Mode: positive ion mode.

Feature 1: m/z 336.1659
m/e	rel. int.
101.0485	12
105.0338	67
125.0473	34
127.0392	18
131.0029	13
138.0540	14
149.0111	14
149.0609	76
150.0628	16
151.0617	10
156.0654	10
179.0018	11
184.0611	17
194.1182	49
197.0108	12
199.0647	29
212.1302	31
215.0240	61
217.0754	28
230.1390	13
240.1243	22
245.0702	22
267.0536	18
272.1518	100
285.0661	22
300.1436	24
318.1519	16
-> Losses from the precursor: 2 H2O to 300.1436. Assigned ions: 194.1182 C11H16NO2+, 149.0609 C9H9O2+, 105.0338 C7H5O+. Ion C14H26NO8+, likely [M+H]+ of C14H25NO8; structure open. Class: Carboxylic acids and derivatives. Confidence 0.94. Retention 0.9 min.

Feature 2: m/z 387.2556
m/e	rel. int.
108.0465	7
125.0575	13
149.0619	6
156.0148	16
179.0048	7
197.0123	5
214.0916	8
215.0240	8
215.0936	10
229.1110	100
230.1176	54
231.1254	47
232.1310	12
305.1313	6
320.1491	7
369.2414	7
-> Tentative composition C24H35O4+. A better scan would help confirm this. Much of the strong signal is not assigned to this ion. Retention 5.3 min.

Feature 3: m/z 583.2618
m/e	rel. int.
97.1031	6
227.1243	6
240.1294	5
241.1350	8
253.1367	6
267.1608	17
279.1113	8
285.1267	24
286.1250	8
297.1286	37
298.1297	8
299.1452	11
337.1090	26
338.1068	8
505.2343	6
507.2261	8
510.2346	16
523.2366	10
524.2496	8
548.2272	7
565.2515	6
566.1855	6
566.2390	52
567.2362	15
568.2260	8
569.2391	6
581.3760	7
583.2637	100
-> Losses from the precursor: H2O to 565.2515, H2O + NH3 to 548.2272, C2H4O2 to 523.2366. Formula candidates: C26H39N4O11+ (87% of fragment height); C31H39N2O9+ (89% of fragment height). Under C26H39N4O11+: assigned ions: 566.2390 C26H36N3O11+, 523.2366 C24H35N4O9+, 510.2346 C25H36NO10+, 279.1113 C17H15N2O2+. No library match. Retention 5.7 min.

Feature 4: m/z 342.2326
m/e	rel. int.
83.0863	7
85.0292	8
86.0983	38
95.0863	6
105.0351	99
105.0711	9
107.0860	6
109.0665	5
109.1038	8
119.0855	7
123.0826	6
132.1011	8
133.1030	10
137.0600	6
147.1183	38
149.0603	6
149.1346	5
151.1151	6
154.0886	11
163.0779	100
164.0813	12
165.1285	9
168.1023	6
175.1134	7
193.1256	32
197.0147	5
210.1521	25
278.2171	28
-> Losses from the precursor: CH2O2 + H2O to 278.2171. Fragments with one fitting formula: 165.1285 C11H17O+, 119.0855 C9H11+, 107.0860 C8H11+, 95.0863 C7H11+, 85.0292 C4H5O2+, 83.0863 C6H11+. Formula: undetermined. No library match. Retention 5.8 min.

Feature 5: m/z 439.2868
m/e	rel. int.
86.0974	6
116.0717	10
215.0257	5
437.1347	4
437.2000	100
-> Fragments with one fitting formula: 116.0717 C5H10NO2+, 86.0974 C5H12N+. Formula: undetermined. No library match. Retention 5.8 min.

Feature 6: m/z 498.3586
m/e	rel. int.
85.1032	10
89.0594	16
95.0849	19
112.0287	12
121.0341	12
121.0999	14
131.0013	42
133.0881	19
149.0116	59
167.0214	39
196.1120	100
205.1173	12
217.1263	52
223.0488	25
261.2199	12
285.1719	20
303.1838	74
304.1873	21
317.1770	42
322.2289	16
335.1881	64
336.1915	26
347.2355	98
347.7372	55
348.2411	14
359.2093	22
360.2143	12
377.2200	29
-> Fragments with one fitting formula: 89.0594 C4H9O2+. Commonly read as 89.0594 (polyethylene glycol unit), though other structures fit. Formula: undetermined. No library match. Retention 7.2 min.

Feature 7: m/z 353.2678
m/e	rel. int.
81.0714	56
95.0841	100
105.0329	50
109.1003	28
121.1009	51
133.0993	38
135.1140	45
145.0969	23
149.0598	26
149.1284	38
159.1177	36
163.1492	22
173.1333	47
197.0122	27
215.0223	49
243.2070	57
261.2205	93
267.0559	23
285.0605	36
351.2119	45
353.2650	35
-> Tentatively the lipid MG 18:3 (C21H36O4, [M+H]+). Confidence 0.51. Retention 7.3 min.

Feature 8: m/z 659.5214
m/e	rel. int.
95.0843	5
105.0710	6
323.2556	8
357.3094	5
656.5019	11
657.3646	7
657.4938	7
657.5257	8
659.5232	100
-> Ion formula C39H72NaO6+; adduct and structure open. This ion alone may not settle the call. Retention 10.5 min.

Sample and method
Organism: Homo sapiens
MS platform: maXis
Preparation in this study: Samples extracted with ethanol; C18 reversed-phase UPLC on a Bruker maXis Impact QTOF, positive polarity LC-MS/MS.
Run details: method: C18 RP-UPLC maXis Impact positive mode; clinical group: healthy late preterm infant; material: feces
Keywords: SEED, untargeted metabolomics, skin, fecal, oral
